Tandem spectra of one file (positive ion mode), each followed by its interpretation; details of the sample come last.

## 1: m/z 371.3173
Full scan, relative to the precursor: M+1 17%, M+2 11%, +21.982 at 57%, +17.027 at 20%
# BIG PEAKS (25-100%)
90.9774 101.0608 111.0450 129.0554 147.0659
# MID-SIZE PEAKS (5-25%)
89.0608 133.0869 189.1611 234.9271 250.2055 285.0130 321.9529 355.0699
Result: Likely Di(2-ethylhexyl) adipate, CCCCC(CC)COC(=O)CCCCC(=O)OCC(CC)CCCC (C22H42O4, [M+H]+). Likely class: Fatty Acyls. (p = 0.72). Observed at 6.3 min. Collision energy 25.
Structure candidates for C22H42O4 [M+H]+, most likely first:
Di(2-ethylhexyl) adipate, CCCCC(CC)COC(=O)CCCCC(=O)OCC(CC)CCCC, p=72%
Dioctyl adipate, CCCCCCCCOC(=O)CCCCC(=O)OCCCCCCCC, p=7%
none of these, p=21%
Assigned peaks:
147.0659 = C6H11O4+
129.0554 = C6H9O3+
111.0450 = C6H7O2+
101.0608 = C5H9O2+

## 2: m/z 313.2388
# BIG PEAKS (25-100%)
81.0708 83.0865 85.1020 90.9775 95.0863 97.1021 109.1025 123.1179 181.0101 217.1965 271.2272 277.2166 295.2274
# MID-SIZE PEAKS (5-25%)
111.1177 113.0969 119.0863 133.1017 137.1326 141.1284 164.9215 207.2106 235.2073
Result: Ion formula C18H33O4+; adduct and structure open. (p = 0.97) The spectrum may be mixed. Observed at 6.4 min. Collision energy 25.
Assigned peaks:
235.2073 = C16H27O+ (loss of C2H6O3)
217.1965 = C16H25+ (loss of C2H8O4)
141.1284 = C9H17O+
133.1017 = C10H13+
123.1179 = C9H15+
119.0863 = C9H11+
113.0969 = C7H13O+
111.1177 = C8H15+
109.1025 = C8H13+
97.1021 = C7H13+
95.0863 = C7H11+
85.1020 = C6H13+
83.0865 = C6H11+
81.0708 = C6H9+

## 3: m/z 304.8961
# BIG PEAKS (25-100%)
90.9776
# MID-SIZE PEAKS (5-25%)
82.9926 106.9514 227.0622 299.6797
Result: Likely inorganic or metal-containing ion. (p = 0.65). Observed at 6.4 min. Collision energy 25.

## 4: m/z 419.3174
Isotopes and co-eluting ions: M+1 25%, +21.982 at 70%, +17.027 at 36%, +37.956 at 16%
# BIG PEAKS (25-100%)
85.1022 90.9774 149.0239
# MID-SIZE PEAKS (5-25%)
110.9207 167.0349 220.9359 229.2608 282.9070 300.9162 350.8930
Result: Ion formula probably C26H43O4+. This ion alone may not settle the call. (p = 0.83). Observed at 6.4 min. Collision energy 25.
Assigned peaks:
167.0349 = C8H7O4+
149.0239 = C8H5O3+
85.1022 = C6H13+

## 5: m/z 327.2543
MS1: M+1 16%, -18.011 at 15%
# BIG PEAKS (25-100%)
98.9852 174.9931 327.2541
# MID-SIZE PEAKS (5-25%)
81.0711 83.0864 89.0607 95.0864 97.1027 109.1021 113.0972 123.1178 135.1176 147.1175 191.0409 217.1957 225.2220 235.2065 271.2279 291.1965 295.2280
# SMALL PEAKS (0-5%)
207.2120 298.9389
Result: Ion formula C19H35O4+; adduct and structure open. A better scan would help confirm this. Some main peaks are unassigned, so the spectrum may be mixed. Observed at 6.4 min. Collision energy 25.

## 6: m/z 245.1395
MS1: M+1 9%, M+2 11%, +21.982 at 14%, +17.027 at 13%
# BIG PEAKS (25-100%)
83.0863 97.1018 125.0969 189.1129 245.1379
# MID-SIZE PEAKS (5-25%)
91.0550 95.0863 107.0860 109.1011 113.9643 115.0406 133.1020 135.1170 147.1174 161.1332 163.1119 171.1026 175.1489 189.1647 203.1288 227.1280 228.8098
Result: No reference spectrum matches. No formula scored well. Losses from the precursor: C2H2O to 203.1288, C6H10O5 to 83.0863. Low-mass fragments fit 125.0969 C8H13O+, 115.0406 C5H7O3+, 107.0860 C8H11+, 97.1018 C7H13+, 95.0863 C7H11+, 83.0863 C6H11+. Observed at 6.4 min. Collision energy 25.

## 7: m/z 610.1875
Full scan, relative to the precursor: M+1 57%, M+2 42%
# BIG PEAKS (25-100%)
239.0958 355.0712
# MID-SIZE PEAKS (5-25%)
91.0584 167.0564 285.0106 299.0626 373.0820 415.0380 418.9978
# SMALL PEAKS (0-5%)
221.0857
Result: Likely siloxane background ion. (p = 0.95). Observed at 6.4 min. Collision energy 25.

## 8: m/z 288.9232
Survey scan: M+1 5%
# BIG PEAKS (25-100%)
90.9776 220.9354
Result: Likely inorganic or metal-containing ion. (p = 0.65). Observed at 6.4 min. Collision energy 25.

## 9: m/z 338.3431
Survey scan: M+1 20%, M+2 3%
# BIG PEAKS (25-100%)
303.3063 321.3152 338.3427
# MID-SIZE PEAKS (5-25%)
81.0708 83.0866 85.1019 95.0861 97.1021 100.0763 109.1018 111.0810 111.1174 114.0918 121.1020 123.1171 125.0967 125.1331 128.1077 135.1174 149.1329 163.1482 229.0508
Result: Ion formula C22H44NO+; adduct and structure open. Likely class: Fatty Acyls. (p = 1.00). Observed at 6.4 min. Collision energy 25.
Assigned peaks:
338.3427 = precursor
303.3063 = C22H39+ (loss of H2O + NH3)
149.1329 = C11H17+
135.1174 = C10H15+
128.1077 = C7H14NO+
125.1331 = C9H17+
125.0967 = C8H13O+
123.1171 = C9H15+
121.1020 = C9H13+
114.0918 = C6H12NO+
111.1174 = C8H15+
111.0810 = C7H11O+
109.1018 = C8H13+
100.0763 = C5H10NO+
97.1021 = C7H13+
95.0861 = C7H11+
85.1019 = C6H13+
83.0866 = C6H11+
81.0708 = C6H9+

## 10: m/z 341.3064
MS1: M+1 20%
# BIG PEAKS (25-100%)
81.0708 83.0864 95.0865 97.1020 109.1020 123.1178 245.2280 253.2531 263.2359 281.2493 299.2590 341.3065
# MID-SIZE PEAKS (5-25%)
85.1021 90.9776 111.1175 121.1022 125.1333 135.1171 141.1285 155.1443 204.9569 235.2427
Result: Likely formula C21H40O3 ([M+H]+, ion C21H41O3+). (p = 0.83). Observed at 6.4 min. Collision energy 25.
Assigned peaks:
341.3065 = precursor
281.2493 = C18H33O2+ (loss of C3H8O)
245.2280 = C18H29+ (loss of C3H12O3)
155.1443 = C10H19O+
141.1285 = C9H17O+
135.1171 = C10H15+
125.1333 = C9H17+
123.1178 = C9H15+
121.1022 = C9H13+
111.1175 = C8H15+
109.1020 = C8H13+
97.1020 = C7H13+
95.0865 = C7H11+
85.1021 = C6H13+
83.0864 = C6H11+
81.0708 = C6H9+

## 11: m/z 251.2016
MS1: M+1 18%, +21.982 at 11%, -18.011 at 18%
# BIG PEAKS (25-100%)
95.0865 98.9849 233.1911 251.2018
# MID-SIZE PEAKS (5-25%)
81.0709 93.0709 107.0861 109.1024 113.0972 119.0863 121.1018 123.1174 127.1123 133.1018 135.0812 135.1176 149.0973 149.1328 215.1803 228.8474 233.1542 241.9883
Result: Ion formula C16H27O2+; adduct and structure open. (p = 1.00). Observed at 6.4 min. Collision energy 25.
Assigned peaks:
251.2018 = precursor
233.1911 = C16H25O+ (loss of H2O)
215.1803 = C16H23+ (loss of 2 H2O)
149.1328 = C11H17+
149.0973 = C10H13O+
135.1176 = C10H15+
135.0812 = C9H11O+
133.1018 = C10H13+
127.1123 = C8H15O+
123.1174 = C9H15+
121.1018 = C9H13+
119.0863 = C9H11+
113.0972 = C7H13O+
109.1024 = C8H13+
107.0861 = C8H11+
95.0865 = C7H11+
93.0709 = C7H9+
81.0709 = C6H9+

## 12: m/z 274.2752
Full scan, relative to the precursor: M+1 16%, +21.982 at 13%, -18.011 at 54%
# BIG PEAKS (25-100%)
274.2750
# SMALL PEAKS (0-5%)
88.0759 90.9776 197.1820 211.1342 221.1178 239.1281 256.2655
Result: Ion formula C16H36NO2+; adduct and structure open. Observed at 6.4 min. Collision energy 25.

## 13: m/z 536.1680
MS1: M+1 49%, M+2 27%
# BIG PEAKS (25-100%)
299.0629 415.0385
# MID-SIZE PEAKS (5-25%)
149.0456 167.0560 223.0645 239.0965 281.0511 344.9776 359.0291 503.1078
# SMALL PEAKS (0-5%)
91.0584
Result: Likely siloxane background ion. (p = 0.95). Observed at 6.4 min. Collision energy 25.

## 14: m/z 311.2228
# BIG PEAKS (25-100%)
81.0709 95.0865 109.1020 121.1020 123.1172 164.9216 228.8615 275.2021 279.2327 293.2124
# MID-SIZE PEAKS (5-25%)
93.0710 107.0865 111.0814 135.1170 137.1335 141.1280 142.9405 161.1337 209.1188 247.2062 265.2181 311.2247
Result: Ion formula C18H31O4+; adduct and structure open. (p = 0.97) The spectrum may be mixed. Observed at 6.4 min. Collision energy 25.
Assigned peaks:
311.2247 = precursor
293.2124 = C18H29O3+ (loss of H2O)
275.2021 = C18H27O2+ (loss of 2 H2O)
265.2181 = C17H29O2+ (loss of CH2O2)
209.1188 = C12H17O3+
161.1337 = C12H17+
141.1280 = C9H17O+
137.1335 = C10H17+
135.1170 = C10H15+
123.1172 = C9H15+
121.1020 = C9H13+
111.0814 = C7H11O+
109.1020 = C8H13+
107.0865 = C8H11+
95.0865 = C7H11+
93.0710 = C7H9+
81.0709 = C6H9+

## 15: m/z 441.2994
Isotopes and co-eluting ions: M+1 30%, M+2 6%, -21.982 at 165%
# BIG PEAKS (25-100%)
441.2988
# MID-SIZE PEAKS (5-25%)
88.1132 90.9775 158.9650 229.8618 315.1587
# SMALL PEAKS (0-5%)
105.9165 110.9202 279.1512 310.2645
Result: Ion formula C26H42NaO4+; adduct and structure open. A better scan would help confirm this. Observed at 6.4 min. Collision energy 25.

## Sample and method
Species: Mus musculus
Instrument: Thermo Q Exactive Plus Orbitrap
Study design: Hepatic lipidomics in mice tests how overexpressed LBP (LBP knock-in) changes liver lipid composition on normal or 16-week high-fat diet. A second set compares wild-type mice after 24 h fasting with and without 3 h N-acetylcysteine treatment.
Material: liver
Genotype: wild type
Time: 16 weeks
Treatment: normal diet
Method: positive mode, reversed phase C18
Data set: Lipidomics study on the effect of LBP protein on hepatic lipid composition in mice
